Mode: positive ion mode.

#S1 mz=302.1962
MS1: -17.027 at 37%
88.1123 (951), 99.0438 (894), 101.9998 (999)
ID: Best ion formula, uncertain: C15H28NO5+. This scan alone may not settle the call. tR 18.3 min. Collision energy 30.
Fragment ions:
- m/z 88.1123 C5H14N+
- m/z 99.0438 C5H7O2+

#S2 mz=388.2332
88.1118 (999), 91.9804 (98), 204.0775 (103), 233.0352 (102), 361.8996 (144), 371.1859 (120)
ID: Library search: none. Formula: undetermined. Low-mass fragments fit 88.1118 C5H14N+. The spectrum may be mixed. tR 18.3 min. Collision energy 30.

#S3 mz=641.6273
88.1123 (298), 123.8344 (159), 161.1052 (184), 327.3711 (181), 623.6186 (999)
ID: Likely the lipid Cer 40:0;O3 (C40H81NO4, [M+H]+). The selected precursor is its M+1 isotope peak. The spectrum may be mixed. tR 18.3 min. Collision energy 30.

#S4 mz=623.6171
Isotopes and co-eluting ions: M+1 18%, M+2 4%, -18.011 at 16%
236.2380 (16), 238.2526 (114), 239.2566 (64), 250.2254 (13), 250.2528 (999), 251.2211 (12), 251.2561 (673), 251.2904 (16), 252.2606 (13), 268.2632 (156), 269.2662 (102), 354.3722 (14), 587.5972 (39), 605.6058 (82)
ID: Likely the lipid Cer 40:1;O2 (C40H79NO3, [M+H]+). The selected precursor is its M+1 isotope peak. tR 18.3 min. Collision energy 30.

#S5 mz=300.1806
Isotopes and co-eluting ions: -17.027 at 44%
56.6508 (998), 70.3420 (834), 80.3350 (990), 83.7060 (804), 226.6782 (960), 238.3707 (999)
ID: Ion formula C15H26NO5+; adduct and structure open. This scan alone may not settle the call. Much of the strong signal is not assigned to this ion. tR 18.3 min. Collision energy 30.

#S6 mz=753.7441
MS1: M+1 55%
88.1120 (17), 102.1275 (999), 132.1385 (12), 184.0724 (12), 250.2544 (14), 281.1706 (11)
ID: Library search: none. Candidate ion formulas, none certain: C47H97N2O4+ 0.54. Low-mass fragments fit 102.1275 C6H16N+. tR 18.3 min. Collision energy 30.

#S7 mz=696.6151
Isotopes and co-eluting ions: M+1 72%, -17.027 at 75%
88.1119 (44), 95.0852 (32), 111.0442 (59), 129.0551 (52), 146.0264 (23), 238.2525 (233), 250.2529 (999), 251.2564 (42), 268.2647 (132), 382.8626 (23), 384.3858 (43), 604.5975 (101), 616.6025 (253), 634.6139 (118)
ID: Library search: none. Candidate ion formulas, none certain: C42H82NO6+ 0.38. Low-mass fragments fit 111.0442 C6H7O2+. tR 18.3 min. Collision energy 30.

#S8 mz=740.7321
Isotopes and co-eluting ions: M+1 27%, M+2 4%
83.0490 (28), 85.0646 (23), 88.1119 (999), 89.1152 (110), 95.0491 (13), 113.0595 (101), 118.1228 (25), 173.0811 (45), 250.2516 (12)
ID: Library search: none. Formula: undetermined. Low-mass fragments fit 113.0595 C6H9O2+, 88.1119 C5H14N+. tR 18.3 min. Collision energy 30.

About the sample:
Organism: Caenorhabditis elegans
MS platform: Thermo Orbitrap ID-X Tribrid
Sample: genotype: wild type; time: day 1 adult; material: whole worms (day 1 adults); medium: NGM plates with OP50, 51 mM NaCl; method: positive mode lipidomics, C18; chromatography: Reversed phase; Thermo Accucore Vanquish C18+ UHPLC (100 x 2.1mm, 1.5um)
Dataset: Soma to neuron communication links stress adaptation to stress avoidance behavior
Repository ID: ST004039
